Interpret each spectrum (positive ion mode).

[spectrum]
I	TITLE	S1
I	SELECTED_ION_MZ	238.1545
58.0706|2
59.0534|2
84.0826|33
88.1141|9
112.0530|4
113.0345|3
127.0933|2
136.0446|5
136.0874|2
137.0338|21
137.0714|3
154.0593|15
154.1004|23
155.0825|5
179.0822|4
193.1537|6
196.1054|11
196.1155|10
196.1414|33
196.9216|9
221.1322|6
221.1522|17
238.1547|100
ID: Ion formula probably C12H20N3O2+. This ion alone may not settle the call. It comes off at 3.8 min.

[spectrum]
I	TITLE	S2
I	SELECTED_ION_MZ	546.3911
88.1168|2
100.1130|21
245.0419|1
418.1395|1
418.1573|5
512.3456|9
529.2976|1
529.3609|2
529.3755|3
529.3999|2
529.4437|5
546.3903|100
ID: Fragments with one fitting formula: 100.1130 C6H14N+. Formula candidates: C27H58NNaO6P+, score 0.17. It comes off at 3.7 min.

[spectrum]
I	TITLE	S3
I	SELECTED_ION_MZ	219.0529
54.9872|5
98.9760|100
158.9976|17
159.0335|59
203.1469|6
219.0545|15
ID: Reads as metal adduct ion. Confidence 0.60. It comes off at 3.8 min.

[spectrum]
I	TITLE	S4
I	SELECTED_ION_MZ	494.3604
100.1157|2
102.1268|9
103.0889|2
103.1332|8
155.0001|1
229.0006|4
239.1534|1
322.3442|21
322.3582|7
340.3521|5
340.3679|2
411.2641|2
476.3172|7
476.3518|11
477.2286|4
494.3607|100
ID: Composition C25H53NO6P+; not identified further. A better scan would help confirm this. It comes off at 3.8 min.

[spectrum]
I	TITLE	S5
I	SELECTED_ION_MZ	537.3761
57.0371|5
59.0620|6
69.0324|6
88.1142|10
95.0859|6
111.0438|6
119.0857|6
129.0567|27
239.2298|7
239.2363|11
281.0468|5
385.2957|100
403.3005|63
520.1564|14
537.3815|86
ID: Fragments with one fitting formula: 119.0857 C9H11+, 95.0859 C7H11+. It comes off at 3.8 min.

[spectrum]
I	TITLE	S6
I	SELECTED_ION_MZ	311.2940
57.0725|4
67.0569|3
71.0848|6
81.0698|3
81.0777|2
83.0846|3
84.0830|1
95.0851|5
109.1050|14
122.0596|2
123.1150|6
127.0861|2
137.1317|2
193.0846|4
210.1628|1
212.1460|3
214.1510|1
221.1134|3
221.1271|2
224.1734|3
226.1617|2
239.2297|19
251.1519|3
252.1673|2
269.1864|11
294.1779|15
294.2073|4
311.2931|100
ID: Ion formula probably C20H39O2+. It comes off at 3.9 min.

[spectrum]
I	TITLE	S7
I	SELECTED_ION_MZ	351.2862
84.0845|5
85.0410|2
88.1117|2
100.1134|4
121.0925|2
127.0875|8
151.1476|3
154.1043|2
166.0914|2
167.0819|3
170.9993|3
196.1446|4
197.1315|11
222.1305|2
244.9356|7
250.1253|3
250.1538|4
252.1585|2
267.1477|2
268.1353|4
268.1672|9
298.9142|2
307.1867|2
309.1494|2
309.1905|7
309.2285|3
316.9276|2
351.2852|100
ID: Ion formula probably C20H40NaO3+. This ion alone may not settle the call. It comes off at 3.9 min.

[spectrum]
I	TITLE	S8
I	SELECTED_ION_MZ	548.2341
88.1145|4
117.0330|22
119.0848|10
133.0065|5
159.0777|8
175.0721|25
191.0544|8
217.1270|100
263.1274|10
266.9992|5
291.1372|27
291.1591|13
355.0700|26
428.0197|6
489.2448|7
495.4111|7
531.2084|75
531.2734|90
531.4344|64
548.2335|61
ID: Precursor loses NH3 to 531.2084. Fragments with one fitting formula: 119.0848 C9H11+. It comes off at 3.8 min.

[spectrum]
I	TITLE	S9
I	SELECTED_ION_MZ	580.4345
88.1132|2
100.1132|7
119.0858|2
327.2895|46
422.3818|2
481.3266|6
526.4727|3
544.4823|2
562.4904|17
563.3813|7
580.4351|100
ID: Ion formula probably C30H63NO7P+. A better scan would help confirm this. Confidence 0.75. It comes off at 3.8 min.
Peak assignments: 580.4351: C30H63NO7P+ precursor | 327.2895: C20H39O3+ | 119.0858: C9H11+

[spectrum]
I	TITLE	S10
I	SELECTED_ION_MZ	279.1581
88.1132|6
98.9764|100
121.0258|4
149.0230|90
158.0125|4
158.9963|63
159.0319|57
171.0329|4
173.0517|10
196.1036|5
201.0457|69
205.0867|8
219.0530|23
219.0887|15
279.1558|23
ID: Likely calcium adduct ion: CaC10H27N2O4+. Confidence 0.73. It comes off at 3.9 min.

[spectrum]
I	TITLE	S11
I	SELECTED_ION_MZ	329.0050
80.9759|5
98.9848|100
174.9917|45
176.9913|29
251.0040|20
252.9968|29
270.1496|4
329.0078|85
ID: Ion formula probably C9H19Cl3O4P+. The selected precursor is its M+2 isotope peak. It comes off at 3.8 min.

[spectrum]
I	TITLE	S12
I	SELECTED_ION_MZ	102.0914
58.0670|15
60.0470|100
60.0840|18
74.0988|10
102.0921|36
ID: Ion formula probably C5H12NO+. It comes off at 3.8 min.

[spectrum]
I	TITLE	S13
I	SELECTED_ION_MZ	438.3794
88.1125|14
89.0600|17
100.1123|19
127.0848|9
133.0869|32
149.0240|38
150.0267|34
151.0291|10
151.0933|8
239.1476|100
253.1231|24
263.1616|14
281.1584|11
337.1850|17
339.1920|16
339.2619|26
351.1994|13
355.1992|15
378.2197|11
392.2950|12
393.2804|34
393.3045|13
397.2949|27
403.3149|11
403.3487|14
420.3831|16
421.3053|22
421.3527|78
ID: Precursor loses NH3 to 421.3527. Fragments with one fitting formula: 100.1123 C6H14N+, 89.0600 C4H9O2+, 88.1125 C5H14N+. Possible markers: 89.0600 (polyethylene glycol unit). It comes off at 3.9 min.

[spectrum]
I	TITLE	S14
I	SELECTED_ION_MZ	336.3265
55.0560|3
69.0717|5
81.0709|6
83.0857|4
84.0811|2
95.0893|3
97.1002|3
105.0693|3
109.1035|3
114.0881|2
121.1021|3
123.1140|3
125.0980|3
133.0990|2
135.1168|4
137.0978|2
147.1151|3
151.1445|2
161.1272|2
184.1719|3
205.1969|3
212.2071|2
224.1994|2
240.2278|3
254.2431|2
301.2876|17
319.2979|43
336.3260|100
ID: Composition C22H42NO+; not identified further. A better scan would help confirm this. It comes off at 3.8 min.

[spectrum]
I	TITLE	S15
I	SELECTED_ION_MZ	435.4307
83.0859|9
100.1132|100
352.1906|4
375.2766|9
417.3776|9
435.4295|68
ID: Ion formula probably C28H55N2O+. A better scan would help confirm this. It comes off at 3.8 min.

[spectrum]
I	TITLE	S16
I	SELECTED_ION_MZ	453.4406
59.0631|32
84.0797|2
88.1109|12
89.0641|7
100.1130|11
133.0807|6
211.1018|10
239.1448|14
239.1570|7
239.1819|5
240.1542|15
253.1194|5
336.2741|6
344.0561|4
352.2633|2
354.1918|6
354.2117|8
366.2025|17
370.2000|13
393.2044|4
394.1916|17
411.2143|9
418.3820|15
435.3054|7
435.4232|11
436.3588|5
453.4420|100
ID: Composition C28H57N2O2+; not identified further. This ion alone may not settle the call. It comes off at 3.7 min.

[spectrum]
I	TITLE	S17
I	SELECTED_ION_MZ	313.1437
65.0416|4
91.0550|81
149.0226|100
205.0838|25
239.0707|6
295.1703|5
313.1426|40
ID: Tentatively Benzyl butyl phthalate, CCCCOC(=O)c1ccccc1C(=O)OCc1ccccc1 or a related isomer (C19H20O4, [M+H]+). A better scan would help confirm this. Confidence 0.55. It comes off at 3.8 min.
Possible structures for C19H20O4 [M+H]+ (probability): Benzyl butyl phthalate, CCCCOC(=O)c1ccccc1C(=O)OCc1ccccc1: 55% | not listed: 45%
Peak assignments: 313.1426: C19H21O4+ precursor | 239.0707: C15H11O3+ (C4H10O lost) | 149.0226: C8H5O3+ | 91.0550: C7H7+

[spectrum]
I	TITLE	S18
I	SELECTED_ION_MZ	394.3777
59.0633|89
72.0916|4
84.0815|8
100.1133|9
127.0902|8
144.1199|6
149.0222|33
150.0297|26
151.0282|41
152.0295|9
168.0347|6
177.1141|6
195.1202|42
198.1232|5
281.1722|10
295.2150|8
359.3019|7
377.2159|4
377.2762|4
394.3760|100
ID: Fragments with one fitting formula: 150.0297 C6H4N3O2+, 84.0815 C5H10N+. It comes off at 3.8 min.

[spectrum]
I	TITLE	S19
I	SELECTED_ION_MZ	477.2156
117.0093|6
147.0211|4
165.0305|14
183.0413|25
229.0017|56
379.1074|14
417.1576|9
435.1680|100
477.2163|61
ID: Ion formula probably C22H39O7P2+. Class: Benzene and substituted derivatives. Confidence 0.74. It comes off at 3.9 min.
Peak assignments: 477.2163: C22H39O7P2+ precursor | 435.1680: C19H33O7P2+ (C3H6 lost) | 417.1576: C19H31O6P2+ (C3H8O lost) | 379.1074: C15H25O7P2+ (C7H14 lost) | 229.0017: C5H11O6P2+ | 165.0305: C5H10O4P+ | 147.0211: C5H8O3P+

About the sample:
Source: Homo sapiens
Sample: treatment: peak exercise; method: reversed-phase LC-MS, positive mode, QTOF; material: plasma; clinical group: scleroderma, high risk, normal pulmonary pressures
Study: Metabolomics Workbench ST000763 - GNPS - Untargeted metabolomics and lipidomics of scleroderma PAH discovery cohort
